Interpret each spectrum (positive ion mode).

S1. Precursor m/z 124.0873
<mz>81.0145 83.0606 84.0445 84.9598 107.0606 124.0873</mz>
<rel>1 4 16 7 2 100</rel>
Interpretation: Tentative composition C6H10N3+. It comes off at 5.6 min.

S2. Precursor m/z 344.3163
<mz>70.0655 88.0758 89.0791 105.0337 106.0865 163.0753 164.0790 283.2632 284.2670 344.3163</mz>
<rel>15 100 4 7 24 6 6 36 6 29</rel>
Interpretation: [M+H]+ of C20H41NO3; a weak lead is N,N-bis(2-hydroxyethyl)hexadecanamide, CCCCCCCCCCCCCCCC(=O)N(CCO)CCO or something close to it. Likely class: Fatty Acyls. It comes off at 5.6 min.
Possible structures for C20H41NO3 [M+H]+ (probability): N,N-bis(2-hydroxyethyl)hexadecanamide, CCCCCCCCCCCCCCCC(=O)N(CCO)CCO (0.65); 2-(2-hydroxyethylamino)ethyl hexadecanoate, CCCCCCCCCCCCCCCC(=O)OCCNCCO (in silico) (0.04); none of these (0.31)
Peak assignments: 344.3163: C20H42NO3+ (precursor); 283.2632: C18H35O2+ (loss of C2H7NO); 106.0865: C4H12NO2+; 88.0758: C4H10NO+; 70.0655: C4H8N+

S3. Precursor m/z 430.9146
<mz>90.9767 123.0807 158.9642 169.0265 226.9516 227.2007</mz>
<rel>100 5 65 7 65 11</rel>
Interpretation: Probably not a sample metabolite as such: salt cluster ion, C6H6O12Na7+. It comes off at 5.5 min.

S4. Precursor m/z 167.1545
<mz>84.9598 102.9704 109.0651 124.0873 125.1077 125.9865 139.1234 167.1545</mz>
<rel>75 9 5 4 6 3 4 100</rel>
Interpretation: Tentative composition C10H19N2+. This spectrum alone may not be enough to confirm it. It comes off at 5.5 min.

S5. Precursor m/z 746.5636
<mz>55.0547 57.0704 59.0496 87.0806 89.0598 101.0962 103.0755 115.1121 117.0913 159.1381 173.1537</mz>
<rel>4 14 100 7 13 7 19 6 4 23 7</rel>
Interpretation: Likely formula C37H76O13 ([M+NH4]+, ion C37H80NO13+). Likely class: Organooxygen compounds. It comes off at 5.5 min.
Peak assignments: 173.1537: C10H21O2+; 159.1381: C9H19O2+; 117.0913: C6H13O2+; 115.1121: C7H15O+; 103.0755: C5H11O2+; 101.0962: C6H13O+; 89.0598: C4H9O2+; 87.0806: C5H11O+; 59.0496: C3H7O+; 57.0704: C4H9+; 55.0547: C4H7+

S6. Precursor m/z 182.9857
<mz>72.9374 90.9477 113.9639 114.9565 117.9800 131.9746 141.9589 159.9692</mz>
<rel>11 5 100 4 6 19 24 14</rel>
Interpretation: Likely inorganic or metal-containing ion. It comes off at 5.6 min.

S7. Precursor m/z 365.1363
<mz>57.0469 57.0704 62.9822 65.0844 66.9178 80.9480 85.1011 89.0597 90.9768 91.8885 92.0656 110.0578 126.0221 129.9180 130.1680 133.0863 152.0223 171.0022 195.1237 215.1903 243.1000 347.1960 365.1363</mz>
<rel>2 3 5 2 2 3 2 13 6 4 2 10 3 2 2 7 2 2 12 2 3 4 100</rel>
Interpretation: Ion formula C20H22NaO5+; adduct and structure open. A better scan would help confirm this. It comes off at 5.6 min.

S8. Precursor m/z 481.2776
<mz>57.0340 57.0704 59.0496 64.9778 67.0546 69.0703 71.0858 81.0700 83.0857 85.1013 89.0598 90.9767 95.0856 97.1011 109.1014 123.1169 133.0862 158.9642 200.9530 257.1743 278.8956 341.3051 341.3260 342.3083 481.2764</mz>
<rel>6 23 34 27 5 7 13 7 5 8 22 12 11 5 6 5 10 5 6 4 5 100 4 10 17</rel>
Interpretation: Likely formula C24H42O8 ([M+Na]+, ion C24H42NaO8+). This ion alone may not settle the call. It comes off at 5.6 min.
Peak assignments: 481.2764: C24H42NaO8+ (precursor); 341.3051: C21H41O3+; 257.1743: C14H25O4+; 133.0862: C6H13O3+; 123.1169: C9H15+; 109.1014: C8H13+; 97.1011: C7H13+; 95.0856: C7H11+; 89.0598: C4H9O2+; 85.1013: C6H13+; 83.0857: C6H11+; 81.0700: C6H9+; 71.0858: C5H11+; 69.0703: C5H9+; 67.0546: C5H7+; 59.0496: C3H7O+; 57.0704: C4H9+; 57.0340: C3H5O+

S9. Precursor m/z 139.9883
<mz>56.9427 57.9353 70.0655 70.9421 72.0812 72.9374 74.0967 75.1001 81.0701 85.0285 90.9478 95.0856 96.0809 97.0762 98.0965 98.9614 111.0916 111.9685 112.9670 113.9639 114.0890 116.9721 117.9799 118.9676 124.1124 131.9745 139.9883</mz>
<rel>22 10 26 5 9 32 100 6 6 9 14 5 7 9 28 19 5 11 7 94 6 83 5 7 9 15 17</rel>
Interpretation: Likely inorganic or metal-containing ion. A better scan would help confirm this. It comes off at 5.6 min.

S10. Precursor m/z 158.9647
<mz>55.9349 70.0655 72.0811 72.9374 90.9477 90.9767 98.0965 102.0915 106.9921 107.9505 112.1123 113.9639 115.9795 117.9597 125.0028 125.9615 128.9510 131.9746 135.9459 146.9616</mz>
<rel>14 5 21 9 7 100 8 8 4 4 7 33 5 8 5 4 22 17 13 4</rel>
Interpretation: Likely inorganic or metal-containing ion. It comes off at 5.6 min.

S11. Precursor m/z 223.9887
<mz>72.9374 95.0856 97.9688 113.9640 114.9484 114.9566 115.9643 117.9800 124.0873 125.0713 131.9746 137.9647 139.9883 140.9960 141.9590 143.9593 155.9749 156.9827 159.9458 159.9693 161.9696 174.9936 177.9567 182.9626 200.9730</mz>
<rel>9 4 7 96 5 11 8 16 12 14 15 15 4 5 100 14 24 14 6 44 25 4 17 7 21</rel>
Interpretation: Likely inorganic or metal-containing ion. It comes off at 5.7 min.

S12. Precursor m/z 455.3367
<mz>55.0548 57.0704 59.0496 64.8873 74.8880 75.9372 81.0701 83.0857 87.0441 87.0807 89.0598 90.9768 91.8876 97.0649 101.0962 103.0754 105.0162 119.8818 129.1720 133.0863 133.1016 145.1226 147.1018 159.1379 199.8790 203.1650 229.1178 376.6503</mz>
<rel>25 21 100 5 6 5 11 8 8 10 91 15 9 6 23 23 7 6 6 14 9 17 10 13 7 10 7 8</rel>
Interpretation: Formula candidates: C26H47O6+ (85% of fragment height). If right, neutral C26H46O6, [M+H]+. Assuming C26H47O6+: fragments: 203.1650 C11H23O3+, 159.1379 C9H19O2+, 147.1018 C7H15O3+, 145.1226 C8H17O2+, 133.1016 C10H13+, 103.0754 C5H11O2+, 101.0962 C6H13O+, 97.0649 C6H9O+, 87.0807 C5H11O+, 87.0441 C4H7O2+, 83.0857 C6H11+, 81.0701 C6H9+, 59.0496 C3H7O+, 57.0704 C4H9+, 55.0548 C4H7+. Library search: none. It comes off at 5.5 min.

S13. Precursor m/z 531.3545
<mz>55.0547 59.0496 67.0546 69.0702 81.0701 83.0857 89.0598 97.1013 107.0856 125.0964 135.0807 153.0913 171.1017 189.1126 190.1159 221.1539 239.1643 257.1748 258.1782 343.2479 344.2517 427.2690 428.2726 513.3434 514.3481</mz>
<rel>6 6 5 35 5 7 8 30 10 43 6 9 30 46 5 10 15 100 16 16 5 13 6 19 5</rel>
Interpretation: Tentative composition C28H51O9+. It comes off at 5.5 min.
Possible structures for C28H50O9 [M+H]+ (probability): CC(C)(CO)COC(=O)CCCCCCCC(=O)OCC(C)(C)COC(=O)CCCCCCCC(=O)O (in silico) (0.10); none of these (0.90)
Peak assignments: 513.3434: C28H49O8+ (loss of H2O); 427.2690: C23H39O7+; 343.2479: C19H35O5+; 257.1748: C14H25O4+; 239.1643: C14H23O3+; 221.1539: C14H21O2+; 189.1126: C9H17O4+; 171.1017: C9H15O3+; 153.0913: C9H13O2+; 135.0807: C9H11O+; 125.0964: C8H13O+; 107.0856: C8H11+; 97.1013: C7H13+; 89.0598: C4H9O2+; 83.0857: C6H11+; 81.0701: C6H9+; 69.0702: C5H9+; 67.0546: C5H7+; 59.0496: C3H7O+; 55.0547: C4H7+

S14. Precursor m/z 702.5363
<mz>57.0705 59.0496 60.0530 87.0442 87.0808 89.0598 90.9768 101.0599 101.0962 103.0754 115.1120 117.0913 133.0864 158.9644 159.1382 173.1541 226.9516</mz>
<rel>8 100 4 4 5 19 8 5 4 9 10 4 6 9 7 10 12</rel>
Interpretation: Likely formula C35H72O12 ([M+NH4]+, ion C35H76NO12+). Likely class: Organooxygen compounds. A better scan would help confirm this. It comes off at 5.6 min.
Peak assignments: 173.1541: C10H21O2+; 159.1382: C9H19O2+; 133.0864: C6H13O3+; 117.0913: C6H13O2+; 115.1120: C7H15O+; 103.0754: C5H11O2+; 101.0962: C6H13O+; 101.0599: C5H9O2+; 89.0598: C4H9O2+; 87.0808: C5H11O+; 87.0442: C4H7O2+; 59.0496: C3H7O+; 57.0705: C4H9+

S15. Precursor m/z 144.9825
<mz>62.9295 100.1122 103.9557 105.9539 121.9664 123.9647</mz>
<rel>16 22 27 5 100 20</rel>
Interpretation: Likely inorganic or metal-containing ion. It comes off at 5.6 min.

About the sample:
Organism: Homo sapiens
MS platform: Q Exactive
Study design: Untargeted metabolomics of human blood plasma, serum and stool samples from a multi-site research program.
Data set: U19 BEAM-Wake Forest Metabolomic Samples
